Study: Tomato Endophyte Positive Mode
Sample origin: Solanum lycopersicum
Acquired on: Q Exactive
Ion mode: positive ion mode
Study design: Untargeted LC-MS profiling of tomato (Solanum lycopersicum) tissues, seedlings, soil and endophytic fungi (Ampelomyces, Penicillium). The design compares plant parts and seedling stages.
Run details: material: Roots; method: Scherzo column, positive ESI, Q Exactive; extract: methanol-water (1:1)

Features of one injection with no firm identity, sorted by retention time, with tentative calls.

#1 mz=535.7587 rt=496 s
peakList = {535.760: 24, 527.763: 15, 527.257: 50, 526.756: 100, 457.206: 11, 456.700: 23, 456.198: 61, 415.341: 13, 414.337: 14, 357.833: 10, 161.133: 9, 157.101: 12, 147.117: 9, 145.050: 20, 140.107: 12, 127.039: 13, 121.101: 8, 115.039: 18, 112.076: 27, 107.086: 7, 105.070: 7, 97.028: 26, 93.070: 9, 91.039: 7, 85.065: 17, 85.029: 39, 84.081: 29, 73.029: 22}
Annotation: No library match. No formula scored well. Low-mass fragments fit 112.076 C6H10NO+, 85.029 C4H5O2+, 84.081 C5H10N+. Often a marker: 84.081 (lysine or pipecolate immonium); isomers are possible.

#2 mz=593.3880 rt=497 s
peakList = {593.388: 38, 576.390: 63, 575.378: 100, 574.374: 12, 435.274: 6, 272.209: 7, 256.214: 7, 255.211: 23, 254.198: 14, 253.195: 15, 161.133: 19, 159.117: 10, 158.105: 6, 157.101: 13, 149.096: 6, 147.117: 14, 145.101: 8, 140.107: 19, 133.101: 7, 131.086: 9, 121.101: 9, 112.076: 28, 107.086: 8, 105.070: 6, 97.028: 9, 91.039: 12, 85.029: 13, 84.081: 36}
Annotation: C33H54NO8+; most likely C33H53NO8 as [M+H]+. No structure assigned. Likely class: Steroids and steroid derivatives. The selected precursor is its M+1 isotope peak.

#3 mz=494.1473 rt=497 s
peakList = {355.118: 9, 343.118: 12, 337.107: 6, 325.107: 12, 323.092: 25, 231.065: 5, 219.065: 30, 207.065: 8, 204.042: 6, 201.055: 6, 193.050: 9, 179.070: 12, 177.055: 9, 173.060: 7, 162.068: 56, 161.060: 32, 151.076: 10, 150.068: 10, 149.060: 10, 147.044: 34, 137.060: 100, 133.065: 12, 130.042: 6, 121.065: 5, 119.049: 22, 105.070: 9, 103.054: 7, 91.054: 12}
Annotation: Assigned ions: 147.044 C9H7O2+, 137.060 C8H9O2+. Tentative composition C23H28NO9S+.

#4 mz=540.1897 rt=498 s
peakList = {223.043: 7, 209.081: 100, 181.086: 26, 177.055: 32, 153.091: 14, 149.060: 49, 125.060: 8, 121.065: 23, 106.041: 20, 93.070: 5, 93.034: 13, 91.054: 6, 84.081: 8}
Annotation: Tentative composition C26H30N5O6S+. Another ion of the same compound would help confirm this.

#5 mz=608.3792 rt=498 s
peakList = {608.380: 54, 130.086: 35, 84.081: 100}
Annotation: Composition C33H54NO9+; not identified further. This scan alone may not settle the call.

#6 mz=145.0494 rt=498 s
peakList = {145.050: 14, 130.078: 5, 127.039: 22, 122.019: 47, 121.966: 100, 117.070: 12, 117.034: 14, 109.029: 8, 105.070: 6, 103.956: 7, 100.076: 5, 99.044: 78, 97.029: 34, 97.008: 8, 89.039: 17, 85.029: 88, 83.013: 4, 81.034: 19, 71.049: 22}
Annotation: Fragments: 127.039 C6H7O3+, 99.044 C5H7O2+, 97.029 C5H5O2+, 85.029 C4H5O2+, 81.034 C5H5O+, 71.049 C4H7O+. Composition C6H9O4+; not identified further. Possibly formed in the source.

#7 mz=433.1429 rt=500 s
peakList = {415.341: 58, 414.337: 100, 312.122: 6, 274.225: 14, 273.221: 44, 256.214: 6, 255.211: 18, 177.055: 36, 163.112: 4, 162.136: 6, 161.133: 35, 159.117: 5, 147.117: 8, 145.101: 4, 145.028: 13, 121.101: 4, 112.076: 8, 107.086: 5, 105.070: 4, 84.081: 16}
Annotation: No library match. No formula scored well. Low-mass fragments fit 161.133 C12H17+, 112.076 C6H10NO+, 84.081 C5H10N+. Often a marker: 84.081 (lysine or pipecolate immonium); isomers are possible.

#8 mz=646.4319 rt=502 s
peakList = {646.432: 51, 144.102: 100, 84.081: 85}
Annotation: Tentative composition C37H60NO8+. Another ion of the same compound would help confirm this.

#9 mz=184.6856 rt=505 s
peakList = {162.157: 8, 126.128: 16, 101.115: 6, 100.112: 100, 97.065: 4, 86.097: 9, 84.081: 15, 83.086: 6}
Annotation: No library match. No formula scored well.

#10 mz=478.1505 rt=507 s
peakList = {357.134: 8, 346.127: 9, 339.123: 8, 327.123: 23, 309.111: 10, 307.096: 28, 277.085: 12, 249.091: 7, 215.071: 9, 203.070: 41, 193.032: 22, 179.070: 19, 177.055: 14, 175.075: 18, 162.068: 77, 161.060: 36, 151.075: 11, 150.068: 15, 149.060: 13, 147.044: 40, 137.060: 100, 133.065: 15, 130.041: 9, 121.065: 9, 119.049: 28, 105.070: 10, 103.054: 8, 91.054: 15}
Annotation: Probably not a sample metabolite as such: calcium adduct ion, CaC17H32N3O8S+.

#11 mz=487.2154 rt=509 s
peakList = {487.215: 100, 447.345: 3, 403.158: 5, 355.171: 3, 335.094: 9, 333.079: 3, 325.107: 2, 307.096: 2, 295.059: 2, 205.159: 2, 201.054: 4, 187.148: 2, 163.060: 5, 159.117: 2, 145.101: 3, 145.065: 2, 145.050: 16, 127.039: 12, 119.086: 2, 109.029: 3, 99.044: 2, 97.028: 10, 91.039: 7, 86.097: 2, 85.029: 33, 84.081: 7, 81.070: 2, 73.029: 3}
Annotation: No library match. No formula scored well. Low-mass fragments fit 127.039 C6H7O3+, 97.028 C5H5O2+, 85.029 C4H5O2+.

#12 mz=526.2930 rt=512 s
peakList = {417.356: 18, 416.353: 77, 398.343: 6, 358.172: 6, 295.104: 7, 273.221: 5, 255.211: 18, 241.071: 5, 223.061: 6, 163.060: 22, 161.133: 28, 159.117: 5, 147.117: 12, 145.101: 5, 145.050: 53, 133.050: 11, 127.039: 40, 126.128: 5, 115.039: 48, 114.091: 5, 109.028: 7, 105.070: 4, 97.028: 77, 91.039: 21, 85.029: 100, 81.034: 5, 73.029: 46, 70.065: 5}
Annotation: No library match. No formula scored well. Low-mass fragments fit 115.039 C5H7O3+, 97.028 C5H5O2+, 85.029 C4H5O2+.

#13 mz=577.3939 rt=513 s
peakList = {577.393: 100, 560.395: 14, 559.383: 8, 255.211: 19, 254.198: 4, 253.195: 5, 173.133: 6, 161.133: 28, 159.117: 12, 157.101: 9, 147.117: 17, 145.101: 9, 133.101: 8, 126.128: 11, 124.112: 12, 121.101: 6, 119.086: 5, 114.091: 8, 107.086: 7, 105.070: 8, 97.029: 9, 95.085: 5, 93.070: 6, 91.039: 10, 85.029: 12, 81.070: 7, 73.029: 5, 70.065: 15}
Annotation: C33H54NO7+; most likely C33H53NO7 as [M+H]+. No structure assigned. The selected precursor is its M+1 isotope peak.

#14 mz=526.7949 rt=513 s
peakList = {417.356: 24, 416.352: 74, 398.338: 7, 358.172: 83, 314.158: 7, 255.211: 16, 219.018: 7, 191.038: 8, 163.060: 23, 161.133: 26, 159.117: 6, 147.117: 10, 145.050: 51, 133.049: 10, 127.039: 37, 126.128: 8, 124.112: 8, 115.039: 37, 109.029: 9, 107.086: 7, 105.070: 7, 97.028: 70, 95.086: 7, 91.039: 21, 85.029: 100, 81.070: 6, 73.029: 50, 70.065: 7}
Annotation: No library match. No formula scored well. Low-mass fragments fit 97.028 C5H5O2+, 85.029 C4H5O2+, 73.029 C3H5O2+.

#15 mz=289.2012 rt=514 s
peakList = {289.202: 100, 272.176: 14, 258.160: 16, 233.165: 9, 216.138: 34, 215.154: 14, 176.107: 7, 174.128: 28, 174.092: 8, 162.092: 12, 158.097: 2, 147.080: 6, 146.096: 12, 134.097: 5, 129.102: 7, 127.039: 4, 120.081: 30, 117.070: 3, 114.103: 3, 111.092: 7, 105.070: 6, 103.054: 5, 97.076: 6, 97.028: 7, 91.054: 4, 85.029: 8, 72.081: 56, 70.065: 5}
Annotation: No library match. Candidate ion formulas, none certain: C16H25N4O+, score 0.68. If right, neutral C16H24N4O, [M+H]+. Assuming C16H25N4O+: fragments: 216.138 C14H18NO+, 120.081 C8H10N+, 72.081 C4H10N+. Mass differences fit NH3 to 272.176, CH5N to 258.160.

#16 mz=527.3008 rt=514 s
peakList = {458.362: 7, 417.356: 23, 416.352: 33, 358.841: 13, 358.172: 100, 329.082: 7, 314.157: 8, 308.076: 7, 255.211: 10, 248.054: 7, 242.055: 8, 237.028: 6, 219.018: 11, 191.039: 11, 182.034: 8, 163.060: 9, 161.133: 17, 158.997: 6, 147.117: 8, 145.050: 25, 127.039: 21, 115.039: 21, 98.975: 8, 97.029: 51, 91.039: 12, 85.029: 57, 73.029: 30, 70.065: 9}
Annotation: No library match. No formula scored well. Low-mass fragments fit 97.029 C5H5O2+, 85.029 C4H5O2+, 73.029 C3H5O2+.

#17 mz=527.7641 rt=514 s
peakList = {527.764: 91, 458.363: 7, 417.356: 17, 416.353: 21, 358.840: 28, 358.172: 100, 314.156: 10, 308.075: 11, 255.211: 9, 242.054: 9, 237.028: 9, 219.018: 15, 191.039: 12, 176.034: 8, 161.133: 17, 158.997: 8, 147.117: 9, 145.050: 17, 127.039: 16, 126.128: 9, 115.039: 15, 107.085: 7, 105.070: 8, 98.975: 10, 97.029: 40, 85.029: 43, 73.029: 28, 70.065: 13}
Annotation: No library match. No formula scored well. Low-mass fragments fit 97.029 C5H5O2+, 85.029 C4H5O2+, 73.029 C3H5O2+.

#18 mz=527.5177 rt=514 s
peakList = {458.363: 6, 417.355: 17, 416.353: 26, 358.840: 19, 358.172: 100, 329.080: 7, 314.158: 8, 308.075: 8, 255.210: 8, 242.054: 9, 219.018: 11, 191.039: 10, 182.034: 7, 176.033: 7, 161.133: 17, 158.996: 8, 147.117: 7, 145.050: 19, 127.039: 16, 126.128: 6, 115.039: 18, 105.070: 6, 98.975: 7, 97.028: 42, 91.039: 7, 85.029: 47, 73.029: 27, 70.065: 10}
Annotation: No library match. No formula scored well. Low-mass fragments fit 97.028 C5H5O2+, 85.029 C4H5O2+, 73.029 C3H5O2+.

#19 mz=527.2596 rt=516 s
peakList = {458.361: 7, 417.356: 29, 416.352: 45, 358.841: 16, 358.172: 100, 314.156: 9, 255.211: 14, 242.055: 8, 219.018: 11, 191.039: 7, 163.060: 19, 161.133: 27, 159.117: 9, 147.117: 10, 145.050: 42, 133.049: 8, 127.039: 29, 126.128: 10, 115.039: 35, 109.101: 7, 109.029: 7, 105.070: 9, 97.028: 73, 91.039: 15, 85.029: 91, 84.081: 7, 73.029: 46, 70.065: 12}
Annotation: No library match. Candidate ion formulas, none certain: C25H39N2O10+, score 0.11. Low-mass fragments fit 97.028 C5H5O2+, 85.029 C4H5O2+, 73.029 C3H5O2+.
